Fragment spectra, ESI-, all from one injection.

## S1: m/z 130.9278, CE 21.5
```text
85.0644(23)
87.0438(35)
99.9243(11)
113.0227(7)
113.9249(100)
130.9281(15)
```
Likely inorganic or metal-containing ion. Estimated probability 0.80. The spectrum may be mixed. Eluted at 563 s.

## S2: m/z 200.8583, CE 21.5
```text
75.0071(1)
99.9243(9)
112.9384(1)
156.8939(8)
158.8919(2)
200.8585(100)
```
Likely inorganic or metal-containing ion. Estimated probability 0.80. Eluted at 561 s.

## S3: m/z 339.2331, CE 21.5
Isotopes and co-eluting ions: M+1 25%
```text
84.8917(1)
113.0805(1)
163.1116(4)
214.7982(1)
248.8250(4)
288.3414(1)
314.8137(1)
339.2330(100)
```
Tentative composition C23H31O2-. Eluted at 562 s.

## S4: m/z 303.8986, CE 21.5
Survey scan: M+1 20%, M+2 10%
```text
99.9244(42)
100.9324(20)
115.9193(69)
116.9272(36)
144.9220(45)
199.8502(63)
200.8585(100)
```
Likely inorganic or metal-containing ion. Estimated probability 0.80. Eluted at 562 s.

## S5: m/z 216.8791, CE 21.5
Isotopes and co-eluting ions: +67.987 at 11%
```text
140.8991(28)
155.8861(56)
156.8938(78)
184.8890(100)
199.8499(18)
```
Likely inorganic or metal-containing ion. Estimated probability 0.80. Eluted at 561 s.

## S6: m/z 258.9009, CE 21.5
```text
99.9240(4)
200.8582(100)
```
Likely inorganic or metal-containing ion. This scan alone may not settle the call. Estimated probability 0.78. Eluted at 562 s.

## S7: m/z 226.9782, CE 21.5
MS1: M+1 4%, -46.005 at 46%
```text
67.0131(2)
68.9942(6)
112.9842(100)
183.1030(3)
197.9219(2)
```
Likely inorganic or metal-containing ion. This scan alone may not settle the call. Estimated probability 0.78. Eluted at 561 s.

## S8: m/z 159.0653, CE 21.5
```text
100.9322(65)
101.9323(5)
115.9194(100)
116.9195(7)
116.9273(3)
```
Likely inorganic or metal-containing ion. Estimated probability 0.80. The spectrum may be mixed. Eluted at 560 s.

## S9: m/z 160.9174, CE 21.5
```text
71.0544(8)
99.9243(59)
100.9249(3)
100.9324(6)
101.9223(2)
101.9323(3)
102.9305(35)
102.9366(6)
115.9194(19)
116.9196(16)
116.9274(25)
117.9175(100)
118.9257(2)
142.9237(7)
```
Likely inorganic or metal-containing ion. Estimated probability 0.80. The spectrum may be mixed. Eluted at 560 s.

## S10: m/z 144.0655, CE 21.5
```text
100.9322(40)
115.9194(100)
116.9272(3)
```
Likely inorganic or metal-containing ion. Estimated probability 0.80. Eluted at 560 s.

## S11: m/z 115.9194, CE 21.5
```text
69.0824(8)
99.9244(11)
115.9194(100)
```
Likely inorganic or metal-containing ion. This scan alone may not settle the call. Estimated probability 0.78. Eluted at 564 s.

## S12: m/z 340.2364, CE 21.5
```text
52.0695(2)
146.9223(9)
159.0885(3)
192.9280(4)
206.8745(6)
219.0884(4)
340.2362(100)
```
Tentative composition C23H31O2-. The selected precursor is its M+1 isotope peak. Eluted at 563 s.

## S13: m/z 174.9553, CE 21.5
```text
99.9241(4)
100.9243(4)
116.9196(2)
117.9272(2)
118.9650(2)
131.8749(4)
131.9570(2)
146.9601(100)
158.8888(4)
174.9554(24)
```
Likely inorganic or metal-containing ion. Estimated probability 0.80. Eluted at 561 s.

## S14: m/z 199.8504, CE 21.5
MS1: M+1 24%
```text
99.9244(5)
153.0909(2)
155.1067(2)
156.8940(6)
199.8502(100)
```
Likely inorganic or metal-containing ion. Estimated probability 0.65. Eluted at 563 s.

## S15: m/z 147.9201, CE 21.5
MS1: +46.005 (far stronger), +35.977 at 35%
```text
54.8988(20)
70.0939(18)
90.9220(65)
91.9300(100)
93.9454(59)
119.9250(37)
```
Likely inorganic or metal-containing ion. Estimated probability 0.80. Eluted at 561 s.

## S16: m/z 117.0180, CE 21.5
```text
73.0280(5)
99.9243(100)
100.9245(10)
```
Likely inorganic or metal-containing ion. This scan alone may not settle the call. Estimated probability 0.78. The spectrum may be mixed. Eluted at 560 s.

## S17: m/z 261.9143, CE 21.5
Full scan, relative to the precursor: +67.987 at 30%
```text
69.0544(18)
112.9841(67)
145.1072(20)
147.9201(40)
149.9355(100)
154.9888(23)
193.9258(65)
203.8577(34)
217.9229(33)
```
Likely inorganic or metal-containing ion. Estimated probability 0.80. Eluted at 560 s.

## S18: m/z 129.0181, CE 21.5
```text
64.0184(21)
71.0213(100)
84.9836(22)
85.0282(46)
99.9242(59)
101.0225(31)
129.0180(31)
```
Likely inorganic or metal-containing ion. This scan alone may not settle the call. Estimated probability 0.78. The spectrum may be mixed. Eluted at 560 s.

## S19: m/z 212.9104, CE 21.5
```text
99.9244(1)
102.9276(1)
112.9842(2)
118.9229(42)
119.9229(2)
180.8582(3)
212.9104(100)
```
Likely inorganic or metal-containing ion. Estimated probability 0.80. Eluted at 564 s.

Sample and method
Source: Solanum lycopersicum
MS platform: Thermo Q Exactive Plus Orbitrap
Treatment: hypoxia (48 h waterlogging)
Extract: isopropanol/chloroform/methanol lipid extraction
Material: roots
Strain: Moneymaker
Method: C30 reversed phase, negative mode
Run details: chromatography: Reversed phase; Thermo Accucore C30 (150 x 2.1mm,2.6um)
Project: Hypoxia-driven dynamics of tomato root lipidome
